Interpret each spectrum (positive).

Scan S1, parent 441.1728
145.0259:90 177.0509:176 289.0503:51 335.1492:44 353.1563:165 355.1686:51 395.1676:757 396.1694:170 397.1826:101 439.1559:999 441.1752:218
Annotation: Ion formula probably C19H30NaO10+. A better scan would help confirm this. Retention time: 243 s.
Peaks:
- m/z 145.0259 C7H6NaO2+
- m/z 177.0509 C8H10NaO3+
- m/z 335.1492 C18H23O6+
- m/z 353.1563 C16H26NaO7+ (loss of C3H4O3)
- m/z 395.1676 C18H28NaO8+ (loss of CH2O2)
- m/z 397.1826 C18H30NaO8+ (loss of CO2)
- m/z 441.1752 precursor

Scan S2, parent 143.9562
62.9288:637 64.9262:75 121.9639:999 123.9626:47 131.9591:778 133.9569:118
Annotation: Reads as inorganic or metal-containing ion. Retention time: 658 s.

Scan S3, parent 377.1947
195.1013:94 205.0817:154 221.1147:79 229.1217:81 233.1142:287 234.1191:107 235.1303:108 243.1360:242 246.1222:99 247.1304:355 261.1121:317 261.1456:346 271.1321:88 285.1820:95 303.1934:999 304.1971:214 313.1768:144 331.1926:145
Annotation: Ion formula probably C21H29O6+. This ion alone may not settle the call. Retention time: 358 s.

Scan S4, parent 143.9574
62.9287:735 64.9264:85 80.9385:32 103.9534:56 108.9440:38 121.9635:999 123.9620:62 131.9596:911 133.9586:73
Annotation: Reads as inorganic or metal-containing ion. Retention time: 716 s.

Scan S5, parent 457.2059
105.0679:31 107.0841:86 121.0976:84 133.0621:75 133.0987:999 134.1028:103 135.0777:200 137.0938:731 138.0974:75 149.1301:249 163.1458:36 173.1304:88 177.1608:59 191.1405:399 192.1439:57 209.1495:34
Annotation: Ion formula probably C22H33O10+. A better scan would help confirm this. Some main peaks are unassigned, so the spectrum may be mixed. Retention time: 254 s.

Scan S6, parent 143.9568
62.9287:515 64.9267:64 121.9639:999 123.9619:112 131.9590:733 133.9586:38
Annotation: Reads as inorganic or metal-containing ion. Retention time: 681 s.

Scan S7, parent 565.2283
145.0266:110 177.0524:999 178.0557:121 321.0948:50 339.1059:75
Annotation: Ion formula probably C32H34N2NaO6+. A better scan would help confirm this. Retention time: 272 s.
Peaks:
- m/z 145.0266 C7H6NaO2+
- m/z 177.0524 C8H10NaO3+
Chance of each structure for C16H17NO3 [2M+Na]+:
- Crinine, OC1C=CC23CCN(Cc4cc5c(cc42)OCO5)C3C1: 0.09
- Piperyline, O=C(C=CC=Cc1ccc2c(c1)OCO2)N1CCCC1: 0.05
- not listed: 0.86

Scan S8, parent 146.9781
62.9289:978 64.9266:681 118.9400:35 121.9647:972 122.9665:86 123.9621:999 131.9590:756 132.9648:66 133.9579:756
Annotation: Reads as inorganic or metal-containing ion. Retention time: 704 s.

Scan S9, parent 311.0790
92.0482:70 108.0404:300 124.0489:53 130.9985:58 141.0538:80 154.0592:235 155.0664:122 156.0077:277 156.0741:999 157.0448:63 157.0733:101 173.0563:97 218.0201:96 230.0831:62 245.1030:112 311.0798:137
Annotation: Likely Sulfadimethoxine, COc1cc(NS(=O)(=O)c2ccc(N)cc2)nc(OC)n1 (C12H14N4O4S, [M+H]+). Some main peaks are unassigned, so the spectrum may be mixed. Retention time: 264 s.

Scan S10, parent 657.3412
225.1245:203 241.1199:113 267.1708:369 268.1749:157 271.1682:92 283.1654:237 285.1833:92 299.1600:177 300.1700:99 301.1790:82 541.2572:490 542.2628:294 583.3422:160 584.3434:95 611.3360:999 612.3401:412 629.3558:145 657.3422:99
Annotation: Mass differences fit CH2O2 to 611.3360, C2H2O3 to 583.3422. No confident formula. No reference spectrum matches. Retention time: 505 s.

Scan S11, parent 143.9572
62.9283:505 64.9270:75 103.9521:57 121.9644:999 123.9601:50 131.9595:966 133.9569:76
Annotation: Reads as inorganic or metal-containing ion. Retention time: 683 s.

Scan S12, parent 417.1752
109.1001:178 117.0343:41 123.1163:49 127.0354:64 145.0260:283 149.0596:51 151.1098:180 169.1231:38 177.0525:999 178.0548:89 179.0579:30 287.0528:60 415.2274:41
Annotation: Ion formula probably C19H29O10+. A better scan would help confirm this. Some main peaks are unassigned, so the spectrum may be mixed. Retention time: 235 s.

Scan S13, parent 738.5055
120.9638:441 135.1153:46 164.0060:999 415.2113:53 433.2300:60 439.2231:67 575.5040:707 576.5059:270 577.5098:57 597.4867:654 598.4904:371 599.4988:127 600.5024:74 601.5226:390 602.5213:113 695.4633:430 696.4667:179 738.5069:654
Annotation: The ion is C39H74NNaO8P+. Class: Glycerophospholipids. Retention time: 574 s.
Peaks:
- m/z 433.2300 C19H39NaO7P+
- m/z 439.2231 C21H37NaO6P+
- m/z 598.4904 C33H70NNaO4P+
- m/z 599.4988 C37H68NaO4+
- m/z 600.5024 C38H66NO4+
- m/z 695.4633 C37H69NaO8P+ (loss of C2H5N)
- m/z 738.5069 precursor

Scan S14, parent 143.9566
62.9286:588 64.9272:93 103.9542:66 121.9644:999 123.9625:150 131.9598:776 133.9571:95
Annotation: Reads as inorganic or metal-containing ion. Retention time: 678 s.

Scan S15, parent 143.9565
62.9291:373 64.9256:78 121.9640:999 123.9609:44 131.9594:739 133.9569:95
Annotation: Reads as inorganic or metal-containing ion. Retention time: 659 s.

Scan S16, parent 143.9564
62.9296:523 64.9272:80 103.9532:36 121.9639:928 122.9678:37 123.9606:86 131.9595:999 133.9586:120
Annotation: Reads as inorganic or metal-containing ion. Retention time: 676 s.

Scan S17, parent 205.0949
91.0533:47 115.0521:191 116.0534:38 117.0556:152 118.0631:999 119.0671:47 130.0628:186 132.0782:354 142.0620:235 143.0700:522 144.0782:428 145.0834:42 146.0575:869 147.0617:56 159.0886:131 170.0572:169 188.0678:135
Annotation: Ion C9H14N2NaO2+, likely [M+Na]+ of C9H14N2O2; structure open. This ion alone may not settle the call. Retention time: 60 s.
Peaks:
- m/z 91.0533 C7H7+
- m/z 118.0631 C6H9NNa+ (loss of C3H5NO2)
- m/z 130.0628 C7H9NNa+ (loss of C2H5NO2)
- m/z 132.0782 C7H11NNa+ (loss of C2H3NO2)
- m/z 142.0620 C8H9NNa+ (loss of CH5NO2)
- m/z 143.0700 C8H10NNa+•
- m/z 144.0782 C8H11NNa+ (loss of CH3NO2)
- m/z 146.0575 C7H9NNaO+ (loss of C2H5NO)
- m/z 159.0886 C8H12N2Na+ (loss of CH2O2)
- m/z 188.0678 C9H11NNaO2+ (loss of NH3)

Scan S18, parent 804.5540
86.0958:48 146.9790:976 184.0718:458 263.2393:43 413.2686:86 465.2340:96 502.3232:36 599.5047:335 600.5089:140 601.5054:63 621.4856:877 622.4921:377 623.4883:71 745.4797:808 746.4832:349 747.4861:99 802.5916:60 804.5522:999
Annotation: The ion is C44H80NNaO8P+. Class: Glycerophospholipids. Retention time: 584 s.
Peaks:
- m/z 86.0958 C5H12N+
- m/z 745.4797 C41H71NaO8P+ (loss of C3H9N)
- m/z 804.5522 precursor

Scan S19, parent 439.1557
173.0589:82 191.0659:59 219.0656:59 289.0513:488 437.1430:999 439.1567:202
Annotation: Ion formula probably C19H28NaO10+. A better scan would help confirm this. Retention time: 230 s.

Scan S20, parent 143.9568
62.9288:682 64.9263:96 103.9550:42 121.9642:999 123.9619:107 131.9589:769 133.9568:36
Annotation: Reads as inorganic or metal-containing ion. Retention time: 676 s.

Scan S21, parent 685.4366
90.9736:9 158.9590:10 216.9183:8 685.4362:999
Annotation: The ion is C42H63NaO4P+. This ion alone may not settle the call. Retention time: 707 s.

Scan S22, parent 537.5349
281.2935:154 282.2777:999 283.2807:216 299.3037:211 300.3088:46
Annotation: [M+H]+ of C34H68N2O2; a weak lead is N-[2-(hexadecanoylamino)ethyl]hexadecanamide, CCCCCCCCCCCCCCCC(=O)NCCNC(=O)CCCCCCCCCCCCCCC or something close to it. Class: Fatty Acyls. Retention time: 717 s.
Peaks:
- m/z 281.2935 C18H37N2+
- m/z 282.2777 C18H36NO+
- m/z 299.3037 C18H39N2O+
Chance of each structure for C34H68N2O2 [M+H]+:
- N-[2-(hexadecanoylamino)ethyl]hexadecanamide, CCCCCCCCCCCCCCCC(=O)NCCNC(=O)CCCCCCCCCCCCCCC: 0.68
- not listed: 0.32

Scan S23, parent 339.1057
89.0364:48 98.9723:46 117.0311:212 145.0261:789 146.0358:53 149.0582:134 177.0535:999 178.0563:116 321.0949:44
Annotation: Mass differences fit C6H10O5 to 177.0535. Formula candidates: C14H20NaO8+ 0.57. The first would be C14H20O8 as [M+Na]+. Under C14H20NaO8+: fragment formulas: 321.0949 C14H18NaO7+, 177.0535 C10H9O3+, 149.0582 C7H10NaO2+, 145.0261 C7H6NaO2+, 117.0311 C6H6NaO+. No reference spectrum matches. Retention time: 269 s.

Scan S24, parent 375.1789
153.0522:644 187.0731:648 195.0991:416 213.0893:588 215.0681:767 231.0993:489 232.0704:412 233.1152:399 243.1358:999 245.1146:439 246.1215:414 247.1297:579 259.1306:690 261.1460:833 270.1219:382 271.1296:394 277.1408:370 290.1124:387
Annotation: Mass differences fit C5H8O4 to 243.1358. Formula candidates: C19H28NaO6+ 0.11. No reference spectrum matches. Retention time: 363 s.

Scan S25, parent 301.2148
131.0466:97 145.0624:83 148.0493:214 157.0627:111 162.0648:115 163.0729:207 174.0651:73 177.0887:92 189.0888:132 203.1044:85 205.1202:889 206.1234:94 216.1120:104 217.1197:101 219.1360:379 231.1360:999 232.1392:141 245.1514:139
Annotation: Mass differences fit C4H8 to 245.1514. Formula candidates: C18H30NaO2+ 0.14. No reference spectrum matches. Retention time: 450 s.

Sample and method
Source given for the study: food metagenome
Acquired on: maXis
Study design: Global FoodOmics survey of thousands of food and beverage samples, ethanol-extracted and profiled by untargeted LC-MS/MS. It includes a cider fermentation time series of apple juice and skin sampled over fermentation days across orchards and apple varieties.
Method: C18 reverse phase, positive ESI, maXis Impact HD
Extract: ethanol-water
Material: food
Project: GFOP - Food - Plate1-26;28
